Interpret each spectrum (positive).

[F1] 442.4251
strong (>30%): 60.0447 [C2H6NO+] 186.1853 [C11H24NO+] 282.2791 [C18H36NO+] 300.2897 [C18H38NO2+]
medium (5-30%): 71.0857 [C5H11+] 442.4254 [precursor] 270.2794 [C17H36NO+]
weak (<5%): 252.2690 [C17H34N+] 264.2689 73.0285 [C3H5O2+] 85.1012 [C6H13+] 121.0649 [C8H9O+] 57.0702 [C4H9+] 83.0856 [C6H11+]
Identity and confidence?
Tentatively the lipid Cer 27:0;O2 (C27H55NO3, [M+H]+). (p = 0.50). RT = 5.5 min

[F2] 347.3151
strong (>30%): 89.0597 71.0856 [C5H11+]
medium (5-30%): 57.0702 [C4H9+] 85.1012 [C6H13+] 133.0859 151.0965 [C6H15O4+]
weak (<5%): 107.0703 [C4H11O3+]
What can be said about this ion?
[M+H]+ of C20H42O4; probably 2-[2-(2-tetradecoxyethoxy)ethoxy]ethanol, CCCCCCCCCCCCCCOCCOCCOCCO or a near isomer. Class: Organooxygen compounds. (p = 0.71). RT = 6.0 min.
Chance of each structure for C20H42O4 [M+H]+: 2-[2-(2-tetradecoxyethoxy)ethoxy]ethanol, CCCCCCCCCCCCCCOCCOCCOCCO: 71%; something else: 29%

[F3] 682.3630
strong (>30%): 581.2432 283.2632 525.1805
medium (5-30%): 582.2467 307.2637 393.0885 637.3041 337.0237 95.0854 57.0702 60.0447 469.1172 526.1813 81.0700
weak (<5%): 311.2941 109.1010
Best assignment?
Neutral losses: C2H7N to 637.3041. Fragments with one fitting formula: 95.0854 C7H11+, 81.0700 C6H9+, 60.0447 C2H6NO+, 57.0702 C4H9+. RT = 5.6 min

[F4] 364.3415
strong (>30%): 89.0597
medium (5-30%): 57.0702 [C4H9+] 71.0856 [C5H11+] 151.0965 [C6H15O4+] 85.1012 [C6H13+] 133.0859 107.0705 [C4H11O3+]
Identity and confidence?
Tentatively 2-[2-(2-tetradecoxyethoxy)ethoxy]ethanol, CCCCCCCCCCCCCCOCCOCCOCCO or a related isomer (C20H42O4, [M+NH4]+). Class: Organooxygen compounds. (p = 0.63). RT = 6.0 min.
Chance of each structure for C20H42O4 [M+NH4]+: 2-[2-(2-tetradecoxyethoxy)ethoxy]ethanol, CCCCCCCCCCCCCCOCCOCCOCCO: 63%; something else: 37%

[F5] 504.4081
strong (>30%): 143.0162 [C6H7O2S+] 55.0182 [C3H3O+]
medium (5-30%): 89.0598 89.0056 [C3H5OS+] 115.0213 [C5H7OS+] 71.0856 [C5H11+] 57.0702 [C4H9+] 133.0860 85.1012 [C6H13+] 105.0005 [C3H5O2S+] 73.0284 [C3H5O2+]
What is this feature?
Tentative composition C28H58NO4S+. Another ion of the same compound would help confirm this. (p = 0.86). RT = 6.3 min

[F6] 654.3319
strong (>30%): 581.2430 [C29H43O8P2+ (C4H11N lost)] 525.1802 [C25H35O8P2+]
medium (5-30%): 393.0860 [C15H23O8P2+] 582.2462 337.0233 [C11H15O8P2+] 526.1832 637.3061 [C33H51O8P2+ (NH3 lost)] 469.1174 [C21H27O8P2+]
weak (<5%): 57.0703 [C4H9+]
Best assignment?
Tentative composition C33H54NO8P2+. The call may need more than this one scan. (p = 0.68). RT = 5.6 min.
Chance of each structure for C33H50O8P2 [M+NH4]+: CC(C)(C)c1ccc(OP2(=O)OCC3(CO2)COP(=O)(Oc2ccc(C(C)(C)C)cc2C(C)(C)C)OC3)c(C(C)(C)C)c1: 34%; something else: 66%

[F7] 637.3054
strong (>30%): 525.1803 [C25H35O8P2+] 581.2429 [C29H43O8P2+ (C4H8 lost)] 393.0862 [C15H23O8P2+] 337.0235 [C11H15O8P2+] 469.1176 [C21H27O8P2+]
medium (5-30%): 57.0697 [C4H9+] 582.2469 526.1838 147.1169 [C11H15+] 239.0467 [C11H12O4P+] 83.0491 [C5H7O+] 295.1093 [C15H20O4P+] 394.0896
weak (<5%): 338.0261
Identity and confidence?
Tentative composition C33H51O8P2+. (p = 0.58). RT = 5.6 min.
Chance of each structure for C33H50O8P2 [M+H]+: CC(C)(C)c1ccc(OP2(=O)OCC3(CO2)COP(=O)(Oc2ccc(C(C)(C)C)cc2C(C)(C)C)OC3)c(C(C)(C)C)c1: 47%; something else: 53%

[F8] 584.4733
strong (>30%): 89.0597 [C4H9O2+] 133.0860 [C6H13O3+]
medium (5-30%): 71.0856 [C5H11+] 85.1012 [C6H13+] 57.0703 [C4H9+] 73.0649 [C4H9O+] 177.1123 [C8H17O4+]
weak (<5%): 87.0441 [C4H7O2+]
Which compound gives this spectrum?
Tentatively CCCCCCCCCCCCCCOCCOCCOCCOCCOCCOCCOCCOCCO or a related isomer (C30H62O9, [M+NH4]+). (p = 0.61). RT = 5.9 min.
Chance of each structure for C30H62O9 [M+NH4]+: CCCCCCCCCCCCCCOCCOCCOCCOCCOCCOCCOCCOCCO: 61%; something else: 39%

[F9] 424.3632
strong (>30%): 89.0597 233.1172 275.1276 133.0860
medium (5-30%): 207.1016 57.0702 [C4H9+] 71.0856 [C5H11+] 85.1012 [C6H13+]
weak (<5%): 219.1381 177.1122 69.0336 [C4H5O+] 73.0649 [C4H9O+]
What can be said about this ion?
Tentatively Laureth-5, CCCCCCCCCCCCOCCOCCOCCOCCOCCO or a related isomer (C22H46O6, [M+NH4]+). Class: Organooxygen compounds. (p = 0.65). RT = 6.2 min.
Chance of each structure for C22H46O6 [M+NH4]+: Laureth-5, CCCCCCCCCCCCOCCOCCOCCOCCOCCO: 32%; CCCCCCCC(C)CCCOCCOCCOCCOCCOCCO: 12%; CCCCCCCCC(CC)COCCOCCOCCOCCOCCO: 4%; CCCCCCCCCC(C)COCCOCCOCCOCCOCCO: 3%; CCCCCCCCCCCCC(O)COCCOCCOCCOCCO: 3%; something else: 46%

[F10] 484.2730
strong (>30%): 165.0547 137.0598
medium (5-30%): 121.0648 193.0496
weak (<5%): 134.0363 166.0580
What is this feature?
Formula candidates: C25H42NO6S+ (score 0.58, explains 93%). Under C25H42NO6S+: fragment formulas: 193.0496 C10H9O4+, 165.0547 C9H9O3+, 137.0598 C8H9O2+, 121.0648 C8H9O+. RT = 5.8 min

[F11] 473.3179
strong (>30%): 361.1925 [C21H30O3P+] 305.1299 [C17H22O3P+]
medium (5-30%): 362.1959 417.2551 [C25H38O3P+ (C4H8 lost)]
weak (<5%): 249.0673 [C13H14O3P+]
Which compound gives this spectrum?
Likely formula C29H45O3P ([M+H]+, ion C29H46O3P+). (p = 0.76). RT = 6.4 min.
Chance of each structure for C29H45O3P [M+H]+: bis(2,4-ditert-butylphenyl) methyl phosphite, COP(Oc1ccc(C(C)(C)C)cc1C(C)(C)C)Oc1ccc(C(C)(C)C)cc1C(C)(C)C: 30%; CC(C)(C)c1ccc(OP(C)(=O)Oc2ccc(C(C)(C)C)cc2C(C)(C)C)c(C(C)(C)C)c1: 16%; something else: 54%

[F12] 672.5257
strong (>30%): 89.0597 [C4H9O2+] 133.0860 [C6H13O3+]
medium (5-30%): 71.0856 [C5H11+] 57.0702 [C4H9+] 85.1012 [C6H13+] 73.0649 [C4H9O+] 87.0441 [C4H7O2+] 177.1124 [C8H17O4+]
weak (<5%): 117.0910 [C6H13O2+] 97.1012 [C7H13+]
What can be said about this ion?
Tentatively CCCCCCCCCCCCCCOCCOCCOCCOCCOCCOCCOCCOCCOCCOCCO or a related isomer (C34H70O11, [M+NH4]+). (p = 0.60). RT = 5.9 min.
Chance of each structure for C34H70O11 [M+NH4]+: CCCCCCCCCCCCCCOCCOCCOCCOCCOCCOCCOCCOCCOCCOCCO: 60%; something else: 40%

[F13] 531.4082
strong (>30%): 105.0005 [C3H5O2S+] 143.0162 [C6H7O2S+]
medium (5-30%): 71.0856 [C5H11+] 57.0702 [C4H9+] 73.0285 [C3H5O2+] 85.1012 [C6H13+] 55.0182 [C3H3O+] 89.0056 [C3H5OS+] 115.0212 [C5H7OS+] 69.0700 [C5H9+] 97.1012 [C7H13+] 123.0110 [C3H7O3S+]
weak (<5%): 77.0056 [C2H5OS+] 83.0856 [C6H11+]
What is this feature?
Likely formula C30H58O5S ([M+H]+, ion C30H59O5S+). Class: Carboxylic acids and derivatives. (p = 0.97). RT = 5.9 min.
Chance of each structure for C30H58O5S [M+H]+: Didodecyl 3,3'-sulphinylbispropionate, CCCCCCCCCCCCOC(=O)CC[S+]([O-])CCC(=O)OCCCCCCCCCCCC: 30%; CCCCCCCCCCCCOC(=O)CCSCCC(=O)OCCCCCCCCCCCCO (in silico): 4%; something else: 66%

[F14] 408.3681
strong (>30%): 89.0597 71.0856 [C5H11+]
medium (5-30%): 57.0702 [C4H9+] 133.0859 85.1013 [C6H13+] 69.0700 [C5H9+] 83.0856 [C6H11+] 73.0649 [C4H9O+] 107.0702 [C4H11O3+]
weak (<5%): 90.0629 195.1223 [C8H19O5+] 95.0855 [C7H11+]
Identity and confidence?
Tentatively 2-[2-[2-(2-tetradecoxyethoxy)ethoxy]ethoxy]ethanol, CCCCCCCCCCCCCCOCCOCCOCCOCCO or a related isomer (C22H46O5, [M+NH4]+). Class: Organooxygen compounds. (p = 0.56). RT = 6.1 min.
Chance of each structure for C22H46O5 [M+NH4]+: 2-[2-[2-(2-tetradecoxyethoxy)ethoxy]ethoxy]ethanol, CCCCCCCCCCCCCCOCCOCCOCCOCCO: 56%; something else: 44%

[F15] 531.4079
strong (>30%): 105.0005 [C3H5O2S+] 57.0702 [C4H9+]
medium (5-30%): 71.0856 [C5H11+] 73.0284 [C3H5O2+] 85.1012 [C6H13+] 69.0700 [C5H9+] 97.1012 [C7H13+] 55.0182 [C3H3O+]
weak (<5%): 123.0110 [C3H7O3S+] 143.0162 [C6H7O2S+] 77.0056 [C2H5OS+] 111.1169 [C8H15+]
Identity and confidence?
[M+H]+ of C30H58O5S; probably CCCCCCCCCCCCOC(=O)CCSCCC(=O)OCCCCCCC(O)CCCCC or a near isomer. Class: Carboxylic acids and derivatives. (p = 0.86). RT = 6.3 min.
Chance of each structure for C30H58O5S [M+H]+: Didodecyl 3,3'-sulphinylbispropionate, CCCCCCCCCCCCOC(=O)CC[S+]([O-])CCC(=O)OCCCCCCCCCCCC: 30%; CCCCCCCCCCCCOC(=O)CCSCCC(=O)OCCCCCCC(O)CCCCC: 5%; CCCCCCCCCCCCOC(=O)CCSCC(O)C(=O)OCCCCCCCCCCCC: 4%; CC(C)CCCCCCCCCOC(=O)CC[S+]([O-])CCC(=O)OCCCCCCCCCC(C)C (in silico): 3%; CCCCCCCCCCCCOC(=O)CCSCCC(=O)OCCCCCCCCCCCCO (in silico): 3%; something else: 55%

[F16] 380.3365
strong (>30%): 89.0597
medium (5-30%): 133.0860 57.0702 [C4H9+] 71.0856 [C5H11+] 85.1012 [C6H13+] 195.1226 [C8H19O5+] 107.0702 [C4H11O3+] 177.1120
weak (<5%): 151.0965 [C6H15O4+]
What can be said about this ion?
[M+NH4]+ of C20H42O5; probably 3,6,9,12-Tetraoxatetracosan-1-ol, CCCCCCCCCCCCOCCOCCOCCOCCO or a near isomer. Class: Organooxygen compounds. (p = 0.81). RT = 5.4 min.
Chance of each structure for C20H42O5 [M+NH4]+: 3,6,9,12-Tetraoxatetracosan-1-ol, CCCCCCCCCCCCOCCOCCOCCOCCO: 81%; 2-[2-[2-[2-(5-methylundecoxy)ethoxy]ethoxy]ethoxy]ethanol, CCCCCCC(C)CCCCOCCOCCOCCOCCO: 5%; something else: 14%

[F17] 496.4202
strong (>30%): 89.0597 133.0859
medium (5-30%): 71.0856 [C5H11+] 57.0702 [C4H9+] 85.1012 [C6H13+] 177.1123 73.0649 [C4H9O+]
Which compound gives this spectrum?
Tentatively 3,6,9,12,15,18-Hexaoxadotriacontan-1-ol, CCCCCCCCCCCCCCOCCOCCOCCOCCOCCOCCO or a related isomer (C26H54O7, [M+NH4]+). Class: Organooxygen compounds. (p = 0.53). RT = 6.0 min.
Chance of each structure for C26H54O7 [M+NH4]+: 3,6,9,12,15,18-Hexaoxadotriacontan-1-ol, CCCCCCCCCCCCCCOCCOCCOCCOCCOCCOCCO: 35%; something else: 65%

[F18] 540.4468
strong (>30%): 89.0597 133.0860
medium (5-30%): 71.0856 [C5H11+] 57.0702 [C4H9+] 85.1012 [C6H13+] 177.1125 73.0648 [C4H9O+]
What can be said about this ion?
Tentatively CCCCCCCCCCCCCCOCCOCCOCCOCCOCCOCCOCCO or a related isomer (C28H58O8, [M+NH4]+). Class: Organooxygen compounds. (p = 0.61). RT = 5.9 min.
Chance of each structure for C28H58O8 [M+NH4]+: CCCCCCCCCCCCCCOCCOCCOCCOCCOCCOCCOCCO: 61%; something else: 39%

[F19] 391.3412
strong (>30%): 89.0597 71.0856 [C5H11+]
medium (5-30%): 57.0702 [C4H9+] 133.0859 149.0234 85.1012 [C6H13+] 107.0704 [C4H11O3+]
Which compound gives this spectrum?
Tentatively 2-[2-[2-(2-tetradecoxyethoxy)ethoxy]ethoxy]ethanol, CCCCCCCCCCCCCCOCCOCCOCCOCCO or a related isomer (C22H46O5, [M+H]+). Class: Organooxygen compounds. (p = 0.65). RT = 6.0 min.
Chance of each structure for C22H46O5 [M+H]+: 2-[2-[2-(2-tetradecoxyethoxy)ethoxy]ethoxy]ethanol, CCCCCCCCCCCCCCOCCOCCOCCOCCO: 65%; something else: 35%

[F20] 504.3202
strong (>30%): 89.0597 [C4H9O2+] 133.0860 [C6H13O3+]
medium (5-30%): 71.0856 [C5H11+] 57.0702 [C4H9+] 85.1012 [C6H13+] 239.1492 [C10H23O6+] 177.1120 [C8H17O4+] 69.0699 [C5H9+] 151.0963 [C6H15O4+] 99.1165 [C7H15+]
weak (<5%): 73.0648 [C4H9O+] 97.1012 [C7H13+] 113.1325 [C8H17+] 107.0703 [C4H11O3+]
What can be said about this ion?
Tentatively C12-alkyl-5-ethoxy-sulfate, CCCCCCCCCCCCOCCOCCOCCOCCOCCOS(=O)(=O)O or a related isomer (C22H46O9S, [M+NH4]+). (p = 0.66). RT = 6.1 min.
Chance of each structure for C22H46O9S [M+NH4]+: C12-alkyl-5-ethoxy-sulfate, CCCCCCCCCCCCOCCOCCOCCOCCOCCOS(=O)(=O)O: 66%; something else: 34%

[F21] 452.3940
strong (>30%): 89.0597 133.0860
medium (5-30%): 71.0856 [C5H11+] 57.0702 [C4H9+] 85.1012 [C6H13+] 177.1121
weak (<5%): 73.0648 [C4H9O+]
What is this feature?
Tentatively CCCCCCCCCCCCCCOCCOCCOCCOCCOCCO or a related isomer (C24H50O6, [M+NH4]+). Class: Organooxygen compounds. (p = 0.55). RT = 6.0 min.
Chance of each structure for C24H50O6 [M+NH4]+: CCCCCCCCCCCCCCOCCOCCOCCOCCOCCO: 55%; something else: 45%

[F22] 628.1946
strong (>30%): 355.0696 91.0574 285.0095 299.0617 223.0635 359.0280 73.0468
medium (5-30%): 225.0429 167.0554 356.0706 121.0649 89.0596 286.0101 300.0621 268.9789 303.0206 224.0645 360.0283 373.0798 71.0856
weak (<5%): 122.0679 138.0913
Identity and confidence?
Likely siloxane background ion. (p = 0.95). RT = 6.3 min

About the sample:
Sample origin: Aspergillus sp.
Mass spectrometer: LTQ Orbitrap XL
Strain: MEXU 27854
Genome: JAGMTT000000000
Data set: Acapulco Bay Aspergillus sp ACA9 for publication
Repository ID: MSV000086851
